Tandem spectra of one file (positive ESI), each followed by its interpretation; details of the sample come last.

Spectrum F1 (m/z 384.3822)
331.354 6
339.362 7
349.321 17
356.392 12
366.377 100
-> Ion formula C24H50NO2+; adduct and structure open. RT 18.1 min.

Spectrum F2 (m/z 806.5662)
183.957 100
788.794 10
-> Ion formula probably C46H81NO8P+. This scan alone may not settle the call. Some main peaks are unassigned, so the spectrum may be mixed. RT 18.1 min.

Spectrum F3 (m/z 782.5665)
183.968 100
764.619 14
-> Ion formula probably C44H81NO8P+. Some main peaks are unassigned, so the spectrum may be mixed. RT 18.4 min.

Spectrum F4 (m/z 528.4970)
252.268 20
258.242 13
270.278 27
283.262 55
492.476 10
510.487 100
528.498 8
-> A weak lead: Cer 32:0;O3, C32H65NO4, [M+H]+. RT 18.4 min.
Fragment ions: 252.268 C17H34N+; 258.242 C15H32NO2+; 270.278 C17H36NO+; 283.262 C18H35O2+; 492.476 C32H62NO2+; 510.487 C32H64NO3+; 528.498 C32H66NO4+ precursor

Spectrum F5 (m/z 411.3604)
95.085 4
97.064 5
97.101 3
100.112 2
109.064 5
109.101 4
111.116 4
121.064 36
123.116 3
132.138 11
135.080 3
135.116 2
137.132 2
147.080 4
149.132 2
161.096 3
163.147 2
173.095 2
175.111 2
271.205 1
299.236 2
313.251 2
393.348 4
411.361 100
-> C29H47O+; most likely C29H46O as [M+H]+. No structure assigned. RT 18.4 min.
Structure candidates for C29H46O [M+H]+, most likely first: CCC(CCC(C)C1CCC2C3CC=C4CC(=O)C=CC4(C)C3CCC12C)C(C)C 0.48; 5DFB5B8A-B23B-476A-A16D-E3081D5A7195, CCC(CCC(C)C1CCC2C3CCC4=CC=CC(=O)C4(C)C3CCC12C)C(C)C 0.05; something else 0.47
Fragment ions: 95.085 C7H11+; 97.064 C6H9O+; 97.101 C7H13+; 109.064 C7H9O+; 109.101 C8H13+; 111.116 C8H15+; 121.064 C8H9O+; 123.116 C9H15+; 135.080 C9H11O+; 135.116 C10H15+; 137.132 C10H17+; 147.080 C10H11O+; 149.132 C11H17+; 161.096 C11H13O+; 163.147 C12H19+; 173.095 C12H13O+; 175.111 C12H15O+; 271.205 C19H27O+; 299.236 C21H31O+; 313.251 C22H33O+; 411.361 C29H47O+ precursor

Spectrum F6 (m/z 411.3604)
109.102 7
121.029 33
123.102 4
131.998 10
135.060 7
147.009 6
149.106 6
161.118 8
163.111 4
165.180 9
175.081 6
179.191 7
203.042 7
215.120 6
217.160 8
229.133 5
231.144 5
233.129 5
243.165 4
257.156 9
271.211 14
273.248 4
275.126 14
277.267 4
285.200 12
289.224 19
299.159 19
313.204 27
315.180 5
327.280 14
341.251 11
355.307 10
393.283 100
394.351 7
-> Ion formula C29H47O+; adduct and structure open. This scan alone may not settle the call. Some main peaks are unassigned, so the spectrum may be mixed. RT 18.4 min.

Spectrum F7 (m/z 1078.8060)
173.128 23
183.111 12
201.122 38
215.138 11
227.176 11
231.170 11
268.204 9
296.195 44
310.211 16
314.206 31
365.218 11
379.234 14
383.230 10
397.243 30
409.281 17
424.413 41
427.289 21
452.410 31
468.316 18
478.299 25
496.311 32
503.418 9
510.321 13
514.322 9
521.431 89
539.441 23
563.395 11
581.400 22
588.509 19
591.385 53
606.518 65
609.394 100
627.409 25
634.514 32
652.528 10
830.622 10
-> Low-mass fragments fit 173.128 C8H17N2O2+. No confident formula. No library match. RT 18.5 min.

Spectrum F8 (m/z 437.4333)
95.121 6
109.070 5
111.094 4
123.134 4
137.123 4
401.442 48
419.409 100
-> Ion formula C29H57O2+; adduct and structure open. This scan alone may not settle the call. Some main peaks are unassigned, so the spectrum may be mixed. RT 18.5 min.

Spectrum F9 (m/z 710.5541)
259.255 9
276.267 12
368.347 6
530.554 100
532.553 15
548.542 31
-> Ion formula C41H76NO8+; adduct and structure open. This scan alone may not settle the call. RT 18.5 min.

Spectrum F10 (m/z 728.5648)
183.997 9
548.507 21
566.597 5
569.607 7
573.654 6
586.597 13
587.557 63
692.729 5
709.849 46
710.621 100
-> Ion formula probably C41H78NO9+. Some main peaks are unassigned, so the spectrum may be mixed. RT 18.5 min.

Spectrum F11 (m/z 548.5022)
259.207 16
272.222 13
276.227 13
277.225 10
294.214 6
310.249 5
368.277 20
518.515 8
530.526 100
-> Ion formula C35H66NO3+; adduct and structure open. This scan alone may not settle the call. Some main peaks are unassigned, so the spectrum may be mixed. RT 18.5 min.

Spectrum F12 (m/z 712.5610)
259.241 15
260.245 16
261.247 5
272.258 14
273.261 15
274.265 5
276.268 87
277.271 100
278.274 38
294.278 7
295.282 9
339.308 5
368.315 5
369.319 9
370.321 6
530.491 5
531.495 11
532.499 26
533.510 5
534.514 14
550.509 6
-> Ion formula probably C41H76NO8+. The selected precursor is its M+2 isotope peak. RT 18.6 min.

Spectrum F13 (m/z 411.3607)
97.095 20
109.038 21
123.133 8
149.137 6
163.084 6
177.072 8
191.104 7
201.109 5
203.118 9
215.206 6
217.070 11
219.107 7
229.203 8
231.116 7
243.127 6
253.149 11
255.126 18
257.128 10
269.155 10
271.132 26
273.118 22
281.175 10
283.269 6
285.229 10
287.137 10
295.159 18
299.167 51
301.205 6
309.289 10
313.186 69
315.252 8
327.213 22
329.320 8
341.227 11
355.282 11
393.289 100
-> Ion formula C29H47O+; adduct and structure open. This scan alone may not settle the call. Some main peaks are unassigned, so the spectrum may be mixed. RT 18.6 min.

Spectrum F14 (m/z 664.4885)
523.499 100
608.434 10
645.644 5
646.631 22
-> Ion formula C35H71NO8P+; adduct and structure open. This scan alone may not settle the call. RT 18.6 min.

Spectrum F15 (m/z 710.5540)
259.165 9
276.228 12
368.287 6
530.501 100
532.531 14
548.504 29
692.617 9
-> Ion formula probably C41H76NO8+. RT 18.7 min.

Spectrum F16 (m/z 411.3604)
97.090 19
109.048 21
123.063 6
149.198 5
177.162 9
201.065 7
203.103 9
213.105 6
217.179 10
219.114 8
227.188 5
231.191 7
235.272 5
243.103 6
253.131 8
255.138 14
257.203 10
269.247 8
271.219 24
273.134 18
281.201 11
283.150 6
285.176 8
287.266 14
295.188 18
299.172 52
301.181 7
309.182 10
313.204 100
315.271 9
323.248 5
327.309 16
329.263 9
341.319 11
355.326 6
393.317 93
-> Ion formula C29H47O+; adduct and structure open. This scan alone may not settle the call. Some main peaks are unassigned, so the spectrum may be mixed. RT 18.7 min.

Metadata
Source given for the study: soil microbial community
Acquired on: LTQ Orbitrap Velos Pro
Method: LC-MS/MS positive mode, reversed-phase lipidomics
Material: arid grassland soil
Time: 20 min after wet-up
Treatment: rewetting with water to 19% gravimetric water
Title: Influence of drought and wet-up on the soil lipidome (PNNL Soils SFA)
Repository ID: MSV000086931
